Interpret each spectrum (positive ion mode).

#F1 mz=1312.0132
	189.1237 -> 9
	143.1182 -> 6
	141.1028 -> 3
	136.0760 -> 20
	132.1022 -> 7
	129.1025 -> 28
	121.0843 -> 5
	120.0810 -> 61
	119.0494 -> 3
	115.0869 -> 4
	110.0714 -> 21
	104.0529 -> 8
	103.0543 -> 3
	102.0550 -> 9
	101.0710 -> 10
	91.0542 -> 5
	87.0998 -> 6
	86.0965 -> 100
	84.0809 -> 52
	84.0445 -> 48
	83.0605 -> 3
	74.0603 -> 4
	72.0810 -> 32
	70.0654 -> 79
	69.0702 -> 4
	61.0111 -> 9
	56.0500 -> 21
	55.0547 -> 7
Low-mass fragments fit 143.1182 C7H15N2O+, 136.0760 C8H10NO+, 132.1022 C6H14NO2+, 129.1025 C6H13N2O+, 120.0810 C8H10N+, 110.0714 C5H8N3+, 102.0550 C4H8NO2+, 101.0710 C4H9N2O+, 91.0542 C7H7+, 86.0965 C5H12N+, 84.0809 C5H10N+, 84.0445 C4H6NO+, 72.0810 C4H10N+, 70.0654 C4H8N+, 56.0500 C3H6N+, 55.0547 C4H7+. Possible markers: 136.0760 (tyrosine immonium), 120.0810 (phenylalanine immonium), 110.0714 (histidine immonium). Formula: undetermined. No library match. Observed at 3.7 min.

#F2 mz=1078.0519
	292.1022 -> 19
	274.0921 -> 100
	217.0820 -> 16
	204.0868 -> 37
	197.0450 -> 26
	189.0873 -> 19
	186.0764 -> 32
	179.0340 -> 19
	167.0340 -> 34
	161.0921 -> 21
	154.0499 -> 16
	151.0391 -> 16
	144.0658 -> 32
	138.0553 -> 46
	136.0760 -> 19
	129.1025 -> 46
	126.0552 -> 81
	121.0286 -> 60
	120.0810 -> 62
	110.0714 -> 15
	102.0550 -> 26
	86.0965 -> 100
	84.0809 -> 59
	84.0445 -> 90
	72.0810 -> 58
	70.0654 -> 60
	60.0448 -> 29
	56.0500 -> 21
Low-mass fragments fit 161.0921 C6H13N2O3+, 154.0499 C7H8NO3+, 144.0658 C6H10NO3+, 138.0553 C7H8NO2+, 136.0760 C8H10NO+, 129.1025 C6H13N2O+, 126.0552 C6H8NO2+, 120.0810 C8H10N+, 110.0714 C5H8N3+, 102.0550 C4H8NO2+, 86.0965 C5H12N+, 84.0809 C5H10N+, 84.0445 C4H6NO+, 72.0810 C4H10N+, 70.0654 C4H8N+, 60.0448 C2H6NO+, 56.0500 C3H6N+. Possible markers: 136.0760 (tyrosine immonium), 120.0810 (phenylalanine immonium), 86.0965 (leucine or isoleucine immonium). Formula: undetermined. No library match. Observed at 3.9 min.

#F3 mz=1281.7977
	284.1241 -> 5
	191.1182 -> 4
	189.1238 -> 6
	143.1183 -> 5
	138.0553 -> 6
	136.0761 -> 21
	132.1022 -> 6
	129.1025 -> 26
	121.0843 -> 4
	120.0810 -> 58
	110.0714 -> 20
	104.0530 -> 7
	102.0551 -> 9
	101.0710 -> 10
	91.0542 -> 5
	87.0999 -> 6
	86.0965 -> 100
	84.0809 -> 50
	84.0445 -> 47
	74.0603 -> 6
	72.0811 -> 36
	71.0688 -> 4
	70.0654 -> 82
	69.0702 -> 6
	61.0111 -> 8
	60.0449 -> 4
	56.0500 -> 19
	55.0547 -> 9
Low-mass fragments fit 138.0553 C7H8NO2+, 136.0761 C8H10NO+, 132.1022 C6H14NO2+, 129.1025 C6H13N2O+, 120.0810 C8H10N+, 110.0714 C5H8N3+, 102.0551 C4H8NO2+, 101.0710 C4H9N2O+, 86.0965 C5H12N+, 84.0809 C5H10N+, 84.0445 C4H6NO+, 74.0603 C3H8NO+, 72.0811 C4H10N+, 70.0654 C4H8N+, 69.0702 C5H9+, 56.0500 C3H6N+, 55.0547 C4H7+. Possible markers: 136.0761 (tyrosine immonium), 120.0810 (phenylalanine immonium), 110.0714 (histidine immonium). Formula: undetermined. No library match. Observed at 4.0 min.

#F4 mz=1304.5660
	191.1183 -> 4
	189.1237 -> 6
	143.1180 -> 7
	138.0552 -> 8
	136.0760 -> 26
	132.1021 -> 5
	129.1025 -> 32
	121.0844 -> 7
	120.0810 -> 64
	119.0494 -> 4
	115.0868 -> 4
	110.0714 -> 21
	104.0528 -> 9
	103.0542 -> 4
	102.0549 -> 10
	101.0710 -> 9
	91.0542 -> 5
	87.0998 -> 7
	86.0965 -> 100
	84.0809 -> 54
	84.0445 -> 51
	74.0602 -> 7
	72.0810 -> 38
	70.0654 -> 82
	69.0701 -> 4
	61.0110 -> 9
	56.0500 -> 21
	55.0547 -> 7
Low-mass fragments fit 143.1180 C7H15N2O+, 138.0552 C7H8NO2+, 136.0760 C8H10NO+, 132.1021 C6H14NO2+, 129.1025 C6H13N2O+, 120.0810 C8H10N+, 110.0714 C5H8N3+, 102.0549 C4H8NO2+, 101.0710 C4H9N2O+, 86.0965 C5H12N+, 84.0809 C5H10N+, 84.0445 C4H6NO+, 74.0602 C3H8NO+, 72.0810 C4H10N+, 70.0654 C4H8N+, 56.0500 C3H6N+, 55.0547 C4H7+. Possible markers: 136.0760 (tyrosine immonium), 120.0810 (phenylalanine immonium), 110.0714 (histidine immonium). Formula: undetermined. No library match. Observed at 4.0 min.

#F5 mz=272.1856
	272.1856 -> 100 C14H26NO4+ precursor
	250.8758 -> 8
	239.2903 -> 8
	206.8187 -> 8
	177.9188 -> 8
	141.9496 -> 7
	140.1437 -> 10 C9H18N+
	129.0033 -> 8
	123.1169 -> 18 C9H15+
	119.9799 -> 7
	81.0700 -> 12 C6H9+
	74.8915 -> 7
	72.0736 -> 7
	59.0689 -> 7
	58.0656 -> 95 C3H8N+
	55.9559 -> 5
Ion C14H26NO4+, likely [M+H]+ of C14H25NO4; structure open. A better scan would help confirm this. Observed at 2.2 min.
Possible structures for C14H25NO4 [M+H]+ (probability): 0.36 CC1(C)CC(OC(=O)CCCC(=O)O)CC(C)(C)N1 | 0.29 COC(=O)CCC(=O)OC1CC(C)(C)NC(C)(C)C1 | 0.07 CC(CC(=O)OC1CC(C)(C)NC(C)(C)C1)C(=O)O | 0.28 not listed

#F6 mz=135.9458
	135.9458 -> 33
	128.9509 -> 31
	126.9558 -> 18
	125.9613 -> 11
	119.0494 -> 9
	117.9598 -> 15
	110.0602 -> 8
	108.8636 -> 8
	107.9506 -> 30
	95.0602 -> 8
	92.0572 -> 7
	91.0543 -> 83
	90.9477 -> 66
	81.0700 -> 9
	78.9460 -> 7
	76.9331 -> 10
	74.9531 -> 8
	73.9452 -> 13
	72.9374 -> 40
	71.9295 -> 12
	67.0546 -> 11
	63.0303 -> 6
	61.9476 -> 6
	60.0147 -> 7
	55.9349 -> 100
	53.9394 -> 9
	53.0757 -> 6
Reads as inorganic or metal-containing ion. Observed at 0.2 min.

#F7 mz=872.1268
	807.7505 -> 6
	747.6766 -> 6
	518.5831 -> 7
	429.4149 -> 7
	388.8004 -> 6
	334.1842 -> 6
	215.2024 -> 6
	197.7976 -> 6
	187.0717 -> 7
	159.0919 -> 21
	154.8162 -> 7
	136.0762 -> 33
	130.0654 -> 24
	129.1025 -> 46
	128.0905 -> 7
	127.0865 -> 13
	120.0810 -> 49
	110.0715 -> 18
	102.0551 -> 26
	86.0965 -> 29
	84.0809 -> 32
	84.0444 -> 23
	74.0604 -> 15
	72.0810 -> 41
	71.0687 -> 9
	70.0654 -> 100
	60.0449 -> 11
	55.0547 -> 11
Low-mass fragments fit 159.0919 C10H11N2+, 136.0762 C8H10NO+, 130.0654 C9H8N+, 129.1025 C6H13N2O+, 127.0865 C6H11N2O+, 120.0810 C8H10N+, 110.0715 C5H8N3+, 102.0551 C4H8NO2+, 86.0965 C5H12N+, 84.0809 C5H10N+, 84.0444 C4H6NO+, 74.0604 C3H8NO+, 72.0810 C4H10N+, 70.0654 C4H8N+, 60.0449 C2H6NO+, 55.0547 C4H7+. Possible markers: 159.0919 (tryptophan immonium), 136.0762 (tyrosine immonium), 130.0654 (indole methylene). Formula: undetermined. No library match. Observed at 3.7 min.

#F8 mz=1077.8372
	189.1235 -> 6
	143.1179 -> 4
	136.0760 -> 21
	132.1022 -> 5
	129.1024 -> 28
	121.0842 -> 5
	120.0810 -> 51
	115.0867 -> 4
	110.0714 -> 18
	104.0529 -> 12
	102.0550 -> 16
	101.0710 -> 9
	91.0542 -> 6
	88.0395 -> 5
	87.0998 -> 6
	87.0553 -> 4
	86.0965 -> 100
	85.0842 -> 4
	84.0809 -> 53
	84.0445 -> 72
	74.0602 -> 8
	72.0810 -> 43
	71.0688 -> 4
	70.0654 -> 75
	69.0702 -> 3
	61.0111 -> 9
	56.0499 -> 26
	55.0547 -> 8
Low-mass fragments fit 136.0760 C8H10NO+, 132.1022 C6H14NO2+, 129.1024 C6H13N2O+, 120.0810 C8H10N+, 110.0714 C5H8N3+, 102.0550 C4H8NO2+, 101.0710 C4H9N2O+, 91.0542 C7H7+, 88.0395 C3H6NO2+, 86.0965 C5H12N+, 84.0809 C5H10N+, 84.0445 C4H6NO+, 74.0602 C3H8NO+, 72.0810 C4H10N+, 70.0654 C4H8N+, 56.0499 C3H6N+, 55.0547 C4H7+. Possible markers: 136.0760 (tyrosine immonium), 120.0810 (phenylalanine immonium), 110.0714 (histidine immonium). Formula: undetermined. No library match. Observed at 3.7 min.

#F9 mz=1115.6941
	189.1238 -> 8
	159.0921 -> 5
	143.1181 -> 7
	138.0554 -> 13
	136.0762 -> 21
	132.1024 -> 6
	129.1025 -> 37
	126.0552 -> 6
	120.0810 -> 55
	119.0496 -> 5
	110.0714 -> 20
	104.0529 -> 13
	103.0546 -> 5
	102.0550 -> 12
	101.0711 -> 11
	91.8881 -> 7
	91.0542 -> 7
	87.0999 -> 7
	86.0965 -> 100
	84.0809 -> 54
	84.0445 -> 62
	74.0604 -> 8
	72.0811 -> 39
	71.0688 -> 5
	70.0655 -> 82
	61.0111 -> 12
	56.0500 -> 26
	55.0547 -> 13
Low-mass fragments fit 143.1181 C7H15N2O+, 138.0554 C7H8NO2+, 136.0762 C8H10NO+, 132.1024 C6H14NO2+, 129.1025 C6H13N2O+, 126.0552 C6H8NO2+, 120.0810 C8H10N+, 110.0714 C5H8N3+, 102.0550 C4H8NO2+, 101.0711 C4H9N2O+, 91.0542 C7H7+, 86.0965 C5H12N+, 84.0809 C5H10N+, 84.0445 C4H6NO+, 74.0604 C3H8NO+, 72.0811 C4H10N+, 70.0655 C4H8N+, 56.0500 C3H6N+, 55.0547 C4H7+. Possible markers: 136.0762 (tyrosine immonium), 120.0810 (phenylalanine immonium), 110.0714 (histidine immonium). Formula: undetermined. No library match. Observed at 3.9 min.

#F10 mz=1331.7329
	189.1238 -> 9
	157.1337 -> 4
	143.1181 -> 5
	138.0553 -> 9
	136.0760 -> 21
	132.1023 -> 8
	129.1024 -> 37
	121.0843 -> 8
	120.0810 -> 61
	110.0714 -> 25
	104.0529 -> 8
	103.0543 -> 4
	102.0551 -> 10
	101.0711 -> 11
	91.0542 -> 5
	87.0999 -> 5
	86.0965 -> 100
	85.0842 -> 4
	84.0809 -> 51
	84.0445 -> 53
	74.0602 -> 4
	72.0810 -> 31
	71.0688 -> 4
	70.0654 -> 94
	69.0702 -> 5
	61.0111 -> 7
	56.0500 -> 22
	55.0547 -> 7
Low-mass fragments fit 143.1181 C7H15N2O+, 138.0553 C7H8NO2+, 136.0760 C8H10NO+, 132.1023 C6H14NO2+, 129.1024 C6H13N2O+, 120.0810 C8H10N+, 110.0714 C5H8N3+, 102.0551 C4H8NO2+, 101.0711 C4H9N2O+, 91.0542 C7H7+, 86.0965 C5H12N+, 84.0809 C5H10N+, 84.0445 C4H6NO+, 72.0810 C4H10N+, 70.0654 C4H8N+, 56.0500 C3H6N+, 55.0547 C4H7+. Possible markers: 136.0760 (tyrosine immonium), 120.0810 (phenylalanine immonium), 110.0714 (histidine immonium). Formula: undetermined. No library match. Observed at 3.8 min.

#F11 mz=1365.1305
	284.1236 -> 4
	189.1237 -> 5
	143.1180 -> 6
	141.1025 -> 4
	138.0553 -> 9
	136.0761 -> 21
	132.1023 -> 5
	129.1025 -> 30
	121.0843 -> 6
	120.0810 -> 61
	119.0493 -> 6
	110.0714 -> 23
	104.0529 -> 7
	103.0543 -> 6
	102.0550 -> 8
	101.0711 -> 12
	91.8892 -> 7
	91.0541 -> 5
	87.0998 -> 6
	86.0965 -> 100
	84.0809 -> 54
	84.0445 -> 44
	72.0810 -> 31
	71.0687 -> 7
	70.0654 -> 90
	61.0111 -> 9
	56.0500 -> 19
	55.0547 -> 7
Low-mass fragments fit 143.1180 C7H15N2O+, 138.0553 C7H8NO2+, 136.0761 C8H10NO+, 129.1025 C6H13N2O+, 120.0810 C8H10N+, 110.0714 C5H8N3+, 103.0543 C8H7+, 102.0550 C4H8NO2+, 101.0711 C4H9N2O+, 91.0541 C7H7+, 86.0965 C5H12N+, 84.0809 C5H10N+, 84.0445 C4H6NO+, 72.0810 C4H10N+, 70.0654 C4H8N+, 56.0500 C3H6N+, 55.0547 C4H7+. Possible markers: 136.0761 (tyrosine immonium), 120.0810 (phenylalanine immonium), 110.0714 (histidine immonium). Formula: undetermined. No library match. Observed at 4.0 min.

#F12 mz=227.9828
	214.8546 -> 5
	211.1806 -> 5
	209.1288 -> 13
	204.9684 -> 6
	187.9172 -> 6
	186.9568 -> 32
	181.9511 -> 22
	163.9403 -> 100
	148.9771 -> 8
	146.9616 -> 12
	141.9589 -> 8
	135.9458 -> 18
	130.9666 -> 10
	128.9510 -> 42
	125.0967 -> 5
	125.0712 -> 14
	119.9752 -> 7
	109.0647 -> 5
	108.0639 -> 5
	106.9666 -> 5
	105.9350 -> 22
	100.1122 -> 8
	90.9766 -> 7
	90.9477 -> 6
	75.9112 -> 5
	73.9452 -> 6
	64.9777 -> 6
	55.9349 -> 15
Reads as inorganic or metal-containing ion. Observed at 1.3 min.

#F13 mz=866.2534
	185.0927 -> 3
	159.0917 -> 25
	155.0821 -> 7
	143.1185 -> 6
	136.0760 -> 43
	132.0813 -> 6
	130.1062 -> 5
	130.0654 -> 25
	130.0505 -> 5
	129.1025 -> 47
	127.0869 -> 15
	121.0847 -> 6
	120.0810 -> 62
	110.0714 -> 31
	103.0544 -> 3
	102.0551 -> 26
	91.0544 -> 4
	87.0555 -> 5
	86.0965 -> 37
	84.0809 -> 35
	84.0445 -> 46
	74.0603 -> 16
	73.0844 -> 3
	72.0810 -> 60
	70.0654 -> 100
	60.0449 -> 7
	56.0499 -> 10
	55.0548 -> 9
Low-mass fragments fit 159.0917 C10H11N2+, 155.0821 C7H11N2O2+, 143.1185 C7H15N2O+, 136.0760 C8H10NO+, 132.0813 C9H10N+, 130.0654 C9H8N+, 129.1025 C6H13N2O+, 127.0869 C6H11N2O+, 120.0810 C8H10N+, 110.0714 C5H8N3+, 102.0551 C4H8NO2+, 87.0555 C3H7N2O+, 86.0965 C5H12N+, 84.0809 C5H10N+, 84.0445 C4H6NO+, 74.0603 C3H8NO+, 72.0810 C4H10N+, 70.0654 C4H8N+, 60.0449 C2H6NO+, 56.0499 C3H6N+, 55.0548 C4H7+. Possible markers: 159.0917 (tryptophan immonium), 136.0760 (tyrosine immonium), 130.0654 (indole methylene). Formula: undetermined. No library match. Observed at 3.8 min.

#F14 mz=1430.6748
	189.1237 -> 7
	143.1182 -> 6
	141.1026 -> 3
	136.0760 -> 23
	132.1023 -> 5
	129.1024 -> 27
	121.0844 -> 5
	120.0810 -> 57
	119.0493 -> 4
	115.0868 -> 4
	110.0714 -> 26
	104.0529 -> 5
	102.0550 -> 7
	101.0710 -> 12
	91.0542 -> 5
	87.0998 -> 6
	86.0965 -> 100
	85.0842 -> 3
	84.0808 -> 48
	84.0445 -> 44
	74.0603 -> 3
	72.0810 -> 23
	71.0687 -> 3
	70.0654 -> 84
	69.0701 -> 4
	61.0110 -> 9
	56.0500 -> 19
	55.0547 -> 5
Low-mass fragments fit 143.1182 C7H15N2O+, 136.0760 C8H10NO+, 132.1023 C6H14NO2+, 129.1024 C6H13N2O+, 120.0810 C8H10N+, 110.0714 C5H8N3+, 102.0550 C4H8NO2+, 101.0710 C4H9N2O+, 86.0965 C5H12N+, 84.0808 C5H10N+, 84.0445 C4H6NO+, 72.0810 C4H10N+, 70.0654 C4H8N+, 56.0500 C3H6N+, 55.0547 C4H7+. Possible markers: 136.0760 (tyrosine immonium), 120.0810 (phenylalanine immonium), 110.0714 (histidine immonium). Formula: undetermined. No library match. Observed at 3.7 min.

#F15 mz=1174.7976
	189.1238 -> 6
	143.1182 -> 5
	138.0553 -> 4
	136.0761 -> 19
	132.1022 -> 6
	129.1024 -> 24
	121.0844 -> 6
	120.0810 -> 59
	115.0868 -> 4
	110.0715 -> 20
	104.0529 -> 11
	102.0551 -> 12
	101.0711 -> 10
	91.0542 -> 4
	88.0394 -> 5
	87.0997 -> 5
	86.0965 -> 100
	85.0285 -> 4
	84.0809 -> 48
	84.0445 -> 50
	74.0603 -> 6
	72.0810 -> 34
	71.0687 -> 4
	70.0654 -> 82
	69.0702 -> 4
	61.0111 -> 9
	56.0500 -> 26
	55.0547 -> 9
Low-mass fragments fit 136.0761 C8H10NO+, 132.1022 C6H14NO2+, 129.1024 C6H13N2O+, 120.0810 C8H10N+, 110.0715 C5H8N3+, 102.0551 C4H8NO2+, 101.0711 C4H9N2O+, 86.0965 C5H12N+, 84.0809 C5H10N+, 84.0445 C4H6NO+, 74.0603 C3H8NO+, 72.0810 C4H10N+, 70.0654 C4H8N+, 56.0500 C3H6N+, 55.0547 C4H7+. Possible markers: 136.0761 (tyrosine immonium), 120.0810 (phenylalanine immonium), 110.0715 (histidine immonium). Formula: undetermined. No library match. Observed at 3.8 min.

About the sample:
Species: Homo sapiens
Instrument: Q Exactive
Study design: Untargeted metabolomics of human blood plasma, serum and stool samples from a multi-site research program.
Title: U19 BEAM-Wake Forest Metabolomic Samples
